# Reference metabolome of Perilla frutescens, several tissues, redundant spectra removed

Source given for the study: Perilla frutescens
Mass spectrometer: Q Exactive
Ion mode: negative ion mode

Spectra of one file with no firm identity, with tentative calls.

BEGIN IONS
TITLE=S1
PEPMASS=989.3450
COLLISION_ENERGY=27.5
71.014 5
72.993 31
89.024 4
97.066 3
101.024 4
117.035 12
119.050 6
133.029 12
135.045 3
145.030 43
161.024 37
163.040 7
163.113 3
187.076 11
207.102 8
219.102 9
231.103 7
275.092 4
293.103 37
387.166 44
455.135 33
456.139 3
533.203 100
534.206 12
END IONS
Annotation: Small ions: 119.050 C8H7O-, 72.993 C2HO3-. Formula: undetermined. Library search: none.

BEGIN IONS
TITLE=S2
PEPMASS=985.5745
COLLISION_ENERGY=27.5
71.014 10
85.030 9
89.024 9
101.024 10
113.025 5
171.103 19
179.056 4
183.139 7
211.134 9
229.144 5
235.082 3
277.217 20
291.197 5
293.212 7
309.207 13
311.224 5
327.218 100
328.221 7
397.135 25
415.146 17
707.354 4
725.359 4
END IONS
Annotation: Small ions: 171.103 C9H15O3-, 113.025 C5H5O3-, 101.024 C4H5O3-, 89.024 C3H5O3-, 85.030 C4H5O2-, 71.014 C3H3O2-. Formula: undetermined. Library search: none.

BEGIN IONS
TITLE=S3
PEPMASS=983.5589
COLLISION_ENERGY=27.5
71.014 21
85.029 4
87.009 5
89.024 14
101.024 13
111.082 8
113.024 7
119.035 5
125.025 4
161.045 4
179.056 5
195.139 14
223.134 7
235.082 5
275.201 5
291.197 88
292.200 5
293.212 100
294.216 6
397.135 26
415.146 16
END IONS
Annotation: Small ions: 113.024 C5H5O3-, 111.082 C7H11O-, 101.024 C4H5O3-, 89.024 C3H5O3-, 71.014 C3H3O2-. Formula: undetermined. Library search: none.

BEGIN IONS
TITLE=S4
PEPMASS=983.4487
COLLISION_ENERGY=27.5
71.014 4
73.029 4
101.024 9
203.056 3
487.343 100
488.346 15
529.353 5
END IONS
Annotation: Best ion formula, uncertain: C48H71O21-.
Annotated peaks: 101.024: C4H5O3-; 487.343: C30H47O5-

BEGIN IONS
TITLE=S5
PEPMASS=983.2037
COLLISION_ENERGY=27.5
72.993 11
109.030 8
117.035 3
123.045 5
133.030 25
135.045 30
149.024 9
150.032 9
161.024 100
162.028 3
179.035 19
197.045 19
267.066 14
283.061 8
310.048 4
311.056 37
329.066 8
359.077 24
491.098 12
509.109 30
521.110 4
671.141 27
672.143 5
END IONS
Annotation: Small ions: 149.024 C8H5O3-, 123.045 C7H7O2-, 109.030 C6H5O2-, 72.993 C2HO3-. Formula: undetermined. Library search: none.

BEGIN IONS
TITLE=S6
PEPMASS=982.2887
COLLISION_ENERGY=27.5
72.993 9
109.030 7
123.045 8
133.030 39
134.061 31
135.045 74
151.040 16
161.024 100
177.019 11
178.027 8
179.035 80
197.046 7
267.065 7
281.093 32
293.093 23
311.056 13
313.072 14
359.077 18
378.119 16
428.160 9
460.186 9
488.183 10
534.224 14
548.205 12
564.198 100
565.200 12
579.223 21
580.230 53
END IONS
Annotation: Small ions: 123.045 C7H7O2-, 109.030 C6H5O2-, 72.993 C2HO3-. Formula: undetermined. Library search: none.

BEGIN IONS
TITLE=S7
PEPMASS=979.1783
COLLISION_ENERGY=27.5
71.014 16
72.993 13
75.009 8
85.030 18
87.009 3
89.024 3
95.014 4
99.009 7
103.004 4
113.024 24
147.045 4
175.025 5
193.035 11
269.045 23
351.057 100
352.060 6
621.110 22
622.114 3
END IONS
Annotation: Small ions: 113.024 C5H5O3-, 99.009 C4H3O3-, 85.030 C4H5O2-, 75.009 C2H3O3-, 72.993 C2HO3-, 71.014 C3H3O2-. Commonly read as 113.024 (hexuronic acid or hexose fragment), though other structures fit. Formula: undetermined. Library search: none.

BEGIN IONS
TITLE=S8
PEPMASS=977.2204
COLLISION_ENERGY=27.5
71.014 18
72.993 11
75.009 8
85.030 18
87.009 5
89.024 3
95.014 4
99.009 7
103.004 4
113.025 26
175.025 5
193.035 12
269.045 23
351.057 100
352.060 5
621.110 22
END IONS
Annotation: Best ion formula, uncertain: C43H45O26-.
Annotated peaks: 71.014: C3H3O2-; 72.993: C2HO3-; 75.009: C2H3O3-; 85.030: C4H5O2-; 87.009: C3H3O3-; 95.014: C5H3O2-; 99.009: C4H3O3-; 103.004: C3H3O4-; 113.025: C5H5O3-; 175.025: C6H7O6-; 193.035: C6H9O7-; 269.045: C15H9O5-; 351.057: C12H15O12-; 621.110: C27H25O17-

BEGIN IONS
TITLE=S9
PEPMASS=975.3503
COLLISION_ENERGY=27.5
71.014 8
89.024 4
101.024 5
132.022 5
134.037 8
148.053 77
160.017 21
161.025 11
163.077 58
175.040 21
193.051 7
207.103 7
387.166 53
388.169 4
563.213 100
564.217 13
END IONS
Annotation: Small ions: 101.024 C4H5O3-, 71.014 C3H3O2-. Formula: undetermined. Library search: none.

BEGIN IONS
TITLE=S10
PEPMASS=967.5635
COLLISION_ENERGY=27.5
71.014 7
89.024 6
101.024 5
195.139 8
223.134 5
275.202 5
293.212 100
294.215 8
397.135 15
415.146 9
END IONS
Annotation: Small ions: 89.024 C3H5O3-, 71.014 C3H3O2-. Formula: undetermined. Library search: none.

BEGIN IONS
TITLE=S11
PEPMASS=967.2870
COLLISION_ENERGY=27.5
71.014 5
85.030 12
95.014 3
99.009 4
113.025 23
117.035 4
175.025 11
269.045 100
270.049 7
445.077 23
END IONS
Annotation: Small ions: 113.025 C5H5O3-, 85.030 C4H5O2-. Commonly read as 113.025 (hexuronic acid or hexose fragment), though other structures fit. Formula: undetermined. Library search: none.

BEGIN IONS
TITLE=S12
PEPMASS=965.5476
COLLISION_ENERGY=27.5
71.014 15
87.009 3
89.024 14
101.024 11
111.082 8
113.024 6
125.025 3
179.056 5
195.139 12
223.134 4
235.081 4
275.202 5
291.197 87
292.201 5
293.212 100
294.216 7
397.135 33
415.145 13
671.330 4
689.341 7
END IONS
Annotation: Best ion formula, uncertain: C51H81O17-.
Annotated peaks: 71.014: C3H3O2-; 89.024: C3H5O3-; 101.024: C4H5O3-; 111.082: C7H11O-; 113.024: C5H5O3-; 179.056: C6H11O6-; 195.139: C12H19O2-; 275.202: C18H27O2-; 291.197: C18H27O3-; 293.212: C18H29O3-; 397.135: C15H25O12-; 689.341: C33H53O15-

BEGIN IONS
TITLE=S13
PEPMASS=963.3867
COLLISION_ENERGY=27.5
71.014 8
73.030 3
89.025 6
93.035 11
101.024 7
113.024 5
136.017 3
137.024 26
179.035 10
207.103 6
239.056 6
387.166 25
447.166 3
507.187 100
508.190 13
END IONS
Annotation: Small ions: 137.024 C7H5O3-, 101.024 C4H5O3-, 93.035 C6H5O-, 89.025 C3H5O3-, 71.014 C3H3O2-. Commonly read as 137.024 (hydroxybenzoate), though other structures fit. Formula: undetermined. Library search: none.

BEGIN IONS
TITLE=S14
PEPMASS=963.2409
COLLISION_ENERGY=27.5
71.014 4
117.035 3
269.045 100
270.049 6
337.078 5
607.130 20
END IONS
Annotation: Best ion formula, uncertain: C43H47O25-.
Annotated peaks: 71.014: C3H3O2-; 269.045: C15H9O5-; 337.078: C12H17O11-; 607.130: C27H27O16-

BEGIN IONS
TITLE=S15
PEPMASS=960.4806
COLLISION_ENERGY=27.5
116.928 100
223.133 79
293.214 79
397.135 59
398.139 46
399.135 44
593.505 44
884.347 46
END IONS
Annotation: Best ion formula, uncertain: C43H66N11O14-.
Annotated peaks: 223.133: C9H15N6O-

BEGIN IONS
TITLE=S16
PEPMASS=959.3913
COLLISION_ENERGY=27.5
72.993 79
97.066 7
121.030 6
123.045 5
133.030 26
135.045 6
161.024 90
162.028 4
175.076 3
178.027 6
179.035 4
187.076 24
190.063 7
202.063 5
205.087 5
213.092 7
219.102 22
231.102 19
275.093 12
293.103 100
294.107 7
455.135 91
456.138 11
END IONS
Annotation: Small ions: 123.045 C7H7O2-, 97.066 C6H9O-, 72.993 C2HO3-. Formula: undetermined. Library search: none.

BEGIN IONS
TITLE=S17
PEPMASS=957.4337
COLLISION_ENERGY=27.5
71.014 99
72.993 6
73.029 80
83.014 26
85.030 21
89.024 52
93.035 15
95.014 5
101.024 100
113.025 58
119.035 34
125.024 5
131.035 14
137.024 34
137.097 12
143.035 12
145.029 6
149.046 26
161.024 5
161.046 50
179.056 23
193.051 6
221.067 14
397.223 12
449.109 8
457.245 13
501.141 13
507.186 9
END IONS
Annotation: Best ion formula, uncertain: C46H69O21-.
Annotated peaks: 71.014: C3H3O2-; 72.993: C2HO3-; 73.029: C3H5O2-; 83.014: C4H3O2-; 85.030: C4H5O2-; 89.024: C3H5O3-; 93.035: C6H5O-; 95.014: C5H3O2-; 101.024: C4H5O3-; 113.025: C5H5O3-; 119.035: C4H7O4-; 125.024: C6H5O3-; 131.035: C5H7O4-; 137.024: C7H5O3-; 137.097: C9H13O-; 143.035: C6H7O4-; 145.029: C9H5O2-; 149.046: C5H9O5-; 161.024: C9H5O3-; 161.046: C6H9O5-; 179.056: C6H11O6-; 193.051: C10H9O4-; 221.067: C8H13O7-; 449.109: C21H21O11-; 457.245: C23H37O9-; 501.141: C25H25O11-

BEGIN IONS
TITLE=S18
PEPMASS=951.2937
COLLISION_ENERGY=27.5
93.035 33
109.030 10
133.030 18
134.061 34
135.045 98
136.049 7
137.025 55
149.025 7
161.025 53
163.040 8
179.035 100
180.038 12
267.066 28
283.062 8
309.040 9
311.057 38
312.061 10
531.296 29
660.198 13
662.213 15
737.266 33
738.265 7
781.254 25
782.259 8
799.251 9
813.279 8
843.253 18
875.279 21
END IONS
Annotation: Small ions: 109.030 C6H5O2-, 93.035 C6H5O-. Commonly read as 93.035 (phenolate), though other structures fit. Formula: undetermined. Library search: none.

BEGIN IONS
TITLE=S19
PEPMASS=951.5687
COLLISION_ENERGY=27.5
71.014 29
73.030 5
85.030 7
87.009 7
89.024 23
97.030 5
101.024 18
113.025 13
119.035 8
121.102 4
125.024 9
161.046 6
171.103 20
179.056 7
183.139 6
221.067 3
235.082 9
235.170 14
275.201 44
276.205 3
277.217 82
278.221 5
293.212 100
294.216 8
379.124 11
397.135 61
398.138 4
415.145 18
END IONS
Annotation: Small ions: 171.103 C9H15O3-, 161.046 C6H9O5-, 125.024 C6H5O3-, 119.035 C4H7O4-, 113.025 C5H5O3-, 101.024 C4H5O3-, 89.024 C3H5O3-, 87.009 C3H3O3-, 85.030 C4H5O2-, 73.030 C3H5O2-, 71.014 C3H3O2-. Commonly read as 89.024 (lactate), though other structures fit. Formula: undetermined. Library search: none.
